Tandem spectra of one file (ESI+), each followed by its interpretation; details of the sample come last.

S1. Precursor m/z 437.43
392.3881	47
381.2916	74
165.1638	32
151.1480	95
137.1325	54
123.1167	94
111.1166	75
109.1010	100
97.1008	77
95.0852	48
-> Low-mass fragments fit 165.1638 C12H21+, 151.1480 C11H19+, 137.1325 C10H17+, 123.1167 C9H15+, 111.1166 C8H15+, 109.1010 C8H13+, 97.1008 C7H13+, 95.0852 C7H11+. tR 2515 s.

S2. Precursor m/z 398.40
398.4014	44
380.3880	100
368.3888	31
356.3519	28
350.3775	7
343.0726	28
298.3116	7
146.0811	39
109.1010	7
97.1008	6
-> Low-mass fragments fit 146.0811 C6H12NO3+, 109.1010 C8H13+, 97.1008 C7H13+. tR 2538 s.

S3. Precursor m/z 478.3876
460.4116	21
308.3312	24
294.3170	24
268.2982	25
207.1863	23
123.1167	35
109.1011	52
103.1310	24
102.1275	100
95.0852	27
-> Low-mass fragments fit 123.1167 C9H15+, 109.1011 C8H13+, 102.1275 C6H16N+, 95.0852 C7H11+. tR 2416 s.

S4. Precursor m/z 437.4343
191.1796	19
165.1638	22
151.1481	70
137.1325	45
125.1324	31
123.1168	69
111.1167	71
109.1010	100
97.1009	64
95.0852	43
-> Low-mass fragments fit 165.1638 C12H21+, 151.1481 C11H19+, 137.1325 C10H17+, 125.1324 C9H17+, 123.1168 C9H15+, 111.1167 C8H15+, 109.1010 C8H13+, 97.1009 C7H13+, 95.0852 C7H11+. tR 2364 s.

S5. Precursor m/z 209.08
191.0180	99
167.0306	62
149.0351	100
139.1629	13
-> Probably not a sample metabolite as such: calcium adduct ion, CaC5H17N2O4+. A better scan would help confirm this. Estimated probability 0.71. tR 2614 s.

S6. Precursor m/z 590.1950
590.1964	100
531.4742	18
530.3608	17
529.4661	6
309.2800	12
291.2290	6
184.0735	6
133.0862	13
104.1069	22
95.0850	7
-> Low-mass fragments fit 133.0862 C6H13O3+, 104.1069 C5H14NO+, 95.0850 C7H11+. tR 2414 s.

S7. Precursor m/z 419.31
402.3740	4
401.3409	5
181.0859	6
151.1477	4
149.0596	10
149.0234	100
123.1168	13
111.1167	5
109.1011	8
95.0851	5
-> Low-mass fragments fit 123.1168 C9H15+, 109.1011 C8H13+. tR 2428 s.

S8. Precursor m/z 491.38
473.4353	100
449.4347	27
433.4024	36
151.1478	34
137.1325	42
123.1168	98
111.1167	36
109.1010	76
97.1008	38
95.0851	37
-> Low-mass fragments fit 151.1478 C11H19+, 137.1325 C10H17+, 123.1168 C9H15+, 111.1167 C8H15+, 109.1010 C8H13+, 97.1008 C7H13+, 95.0851 C7H11+. tR 2486 s.

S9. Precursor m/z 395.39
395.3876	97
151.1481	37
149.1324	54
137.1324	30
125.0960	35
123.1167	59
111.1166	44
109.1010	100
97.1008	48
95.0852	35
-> Low-mass fragments fit 151.1481 C11H19+, 149.1324 C11H17+, 137.1324 C10H17+, 125.0960 C8H13O+, 123.1167 C9H15+, 111.1166 C8H15+, 109.1010 C8H13+, 97.1008 C7H13+, 95.0852 C7H11+. tR 2589 s.

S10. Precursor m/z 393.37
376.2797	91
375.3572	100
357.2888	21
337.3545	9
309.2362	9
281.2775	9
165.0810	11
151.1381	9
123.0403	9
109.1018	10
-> Low-mass fragments fit 109.1018 C8H13+. tR 2497 s.

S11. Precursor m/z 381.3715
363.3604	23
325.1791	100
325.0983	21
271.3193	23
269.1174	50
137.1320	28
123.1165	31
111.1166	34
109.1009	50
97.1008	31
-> Low-mass fragments fit 137.1320 C10H17+, 123.1165 C9H15+, 111.1166 C8H15+, 109.1009 C8H13+, 97.1008 C7H13+. tR 2532 s.

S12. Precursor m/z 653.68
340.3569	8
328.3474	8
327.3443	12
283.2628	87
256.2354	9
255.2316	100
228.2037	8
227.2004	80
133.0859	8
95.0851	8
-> Low-mass fragments fit 133.0859 C6H13O3+, 95.0851 C7H11+. tR 2487 s.

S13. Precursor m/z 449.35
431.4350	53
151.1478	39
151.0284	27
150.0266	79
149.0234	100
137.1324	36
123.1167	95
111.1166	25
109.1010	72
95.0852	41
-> Low-mass fragments fit 151.1478 C11H19+, 137.1324 C10H17+, 123.1167 C9H15+, 111.1166 C8H15+, 109.1010 C8H13+, 95.0852 C7H11+. tR 2625 s.

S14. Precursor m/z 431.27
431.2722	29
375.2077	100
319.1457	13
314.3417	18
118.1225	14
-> Low-mass fragments fit 118.1225 C6H16NO+. tR 2440 s.

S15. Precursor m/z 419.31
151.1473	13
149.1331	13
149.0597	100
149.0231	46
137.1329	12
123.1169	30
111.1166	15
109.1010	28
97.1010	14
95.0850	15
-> Low-mass fragments fit 151.1473 C11H19+, 149.1331 C11H17+, 137.1329 C10H17+, 123.1169 C9H15+, 111.1166 C8H15+, 109.1010 C8H13+, 97.1010 C7H13+, 95.0850 C7H11+. tR 2505 s.

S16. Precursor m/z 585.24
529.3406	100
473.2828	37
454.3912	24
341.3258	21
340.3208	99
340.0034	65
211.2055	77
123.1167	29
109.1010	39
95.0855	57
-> Low-mass fragments fit 123.1167 C9H15+, 109.1010 C8H13+, 95.0855 C7H11+. tR 2494 s.

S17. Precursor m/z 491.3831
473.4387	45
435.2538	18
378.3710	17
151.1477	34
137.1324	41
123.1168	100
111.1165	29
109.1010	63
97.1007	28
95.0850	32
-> Low-mass fragments fit 151.1477 C11H19+, 137.1324 C10H17+, 123.1168 C9H15+, 111.1165 C8H15+, 109.1010 C8H13+, 97.1007 C7H13+, 95.0850 C7H11+. tR 2548 s.

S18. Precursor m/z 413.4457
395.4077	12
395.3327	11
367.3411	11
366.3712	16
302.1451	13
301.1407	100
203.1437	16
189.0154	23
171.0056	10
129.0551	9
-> Low-mass fragments fit 129.0551 C6H9O3+. tR 2472 s.

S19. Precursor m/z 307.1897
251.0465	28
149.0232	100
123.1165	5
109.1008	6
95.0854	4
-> Low-mass fragments fit 109.1008 C8H13+. tR 2591 s.

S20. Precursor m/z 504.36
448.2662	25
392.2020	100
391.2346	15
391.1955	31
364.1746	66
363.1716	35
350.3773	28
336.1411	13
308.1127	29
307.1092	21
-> No confident match or formula. tR 2482 s.

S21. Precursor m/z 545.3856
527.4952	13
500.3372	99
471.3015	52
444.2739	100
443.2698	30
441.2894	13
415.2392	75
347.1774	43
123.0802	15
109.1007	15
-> Low-mass fragments fit 109.1007 C8H13+. tR 2435 s.

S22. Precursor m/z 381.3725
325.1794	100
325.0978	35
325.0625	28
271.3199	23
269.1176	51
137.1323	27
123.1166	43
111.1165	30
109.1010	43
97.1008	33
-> Low-mass fragments fit 137.1323 C10H17+, 123.1166 C9H15+, 111.1165 C8H15+, 109.1010 C8H13+, 97.1008 C7H13+. tR 2593 s.

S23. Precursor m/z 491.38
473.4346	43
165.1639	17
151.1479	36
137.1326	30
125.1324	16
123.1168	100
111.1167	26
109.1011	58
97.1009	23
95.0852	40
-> Low-mass fragments fit 165.1639 C12H21+, 151.1479 C11H19+, 137.1326 C10H17+, 125.1324 C9H17+, 123.1168 C9H15+, 111.1167 C8H15+, 109.1011 C8H13+, 97.1009 C7H13+, 95.0852 C7H11+. tR 2610 s.

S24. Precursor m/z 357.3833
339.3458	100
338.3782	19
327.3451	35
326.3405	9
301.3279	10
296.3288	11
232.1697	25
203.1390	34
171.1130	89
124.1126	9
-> Low-mass fragments fit 124.1126 C8H14N+. tR 2387 s.

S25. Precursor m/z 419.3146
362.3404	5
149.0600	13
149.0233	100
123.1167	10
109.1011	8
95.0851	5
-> Low-mass fragments fit 123.1167 C9H15+, 109.1011 C8H13+, 95.0851 C7H11+. tR 2364 s.

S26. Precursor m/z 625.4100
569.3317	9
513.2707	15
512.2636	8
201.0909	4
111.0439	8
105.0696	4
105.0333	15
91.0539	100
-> Low-mass fragments fit 91.0539 C7H7+. tR 2647 s.

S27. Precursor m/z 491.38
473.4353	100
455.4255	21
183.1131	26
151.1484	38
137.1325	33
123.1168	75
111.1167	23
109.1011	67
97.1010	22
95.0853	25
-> Low-mass fragments fit 151.1484 C11H19+, 137.1325 C10H17+, 123.1168 C9H15+, 111.1167 C8H15+, 109.1011 C8H13+, 97.1010 C7H13+, 95.0853 C7H11+. tR 2357 s.

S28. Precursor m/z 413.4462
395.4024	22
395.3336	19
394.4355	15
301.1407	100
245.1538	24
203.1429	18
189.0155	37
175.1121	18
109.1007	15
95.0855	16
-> Low-mass fragments fit 109.1007 C8H13+, 95.0855 C7H11+. tR 2406 s.

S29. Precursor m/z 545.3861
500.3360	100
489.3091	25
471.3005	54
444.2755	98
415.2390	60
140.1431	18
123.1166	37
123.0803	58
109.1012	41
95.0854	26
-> Low-mass fragments fit 140.1431 C9H18N+, 123.1166 C9H15+, 123.0803 C8H11O+, 109.1012 C8H13+, 95.0854 C7H11+. tR 2370 s.

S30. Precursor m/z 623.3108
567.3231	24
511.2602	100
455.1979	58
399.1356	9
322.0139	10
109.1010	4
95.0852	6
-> Low-mass fragments fit 95.0852 C7H11+. tR 2596 s.

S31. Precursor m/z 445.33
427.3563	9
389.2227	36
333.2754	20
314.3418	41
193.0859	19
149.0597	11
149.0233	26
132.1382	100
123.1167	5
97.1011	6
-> Low-mass fragments fit 132.1382 C7H18NO+, 123.1167 C9H15+, 97.1011 C7H13+. tR 2558 s.

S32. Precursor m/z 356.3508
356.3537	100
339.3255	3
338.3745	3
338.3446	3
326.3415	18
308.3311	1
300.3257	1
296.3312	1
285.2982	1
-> No confident match or formula. tR 2546 s.

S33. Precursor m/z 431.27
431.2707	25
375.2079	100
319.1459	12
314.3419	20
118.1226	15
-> Low-mass fragments fit 118.1226 C6H16NO+. tR 2360 s.

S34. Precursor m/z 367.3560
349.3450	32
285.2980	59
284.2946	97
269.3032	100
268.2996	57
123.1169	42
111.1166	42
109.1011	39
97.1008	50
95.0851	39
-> Low-mass fragments fit 123.1169 C9H15+, 111.1166 C8H15+, 109.1011 C8H13+, 97.1008 C7H13+, 95.0851 C7H11+. tR 2452 s.

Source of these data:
Organism or sample type: Homo sapiens
MS platform: LTQ Orbitrap Velos
Sample metadata: material: primary human microvascular endothelial cells; time: 48 h; method: lipidomics, positive mode, HSS T3 column, LTQ Orbitrap Velos; treatment: icMERS-CoV infection; extract: MPLEx chloroform phase (lipids)
Project: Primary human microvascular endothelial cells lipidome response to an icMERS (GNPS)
Tags: omics, lipidomics, MERS-CoV
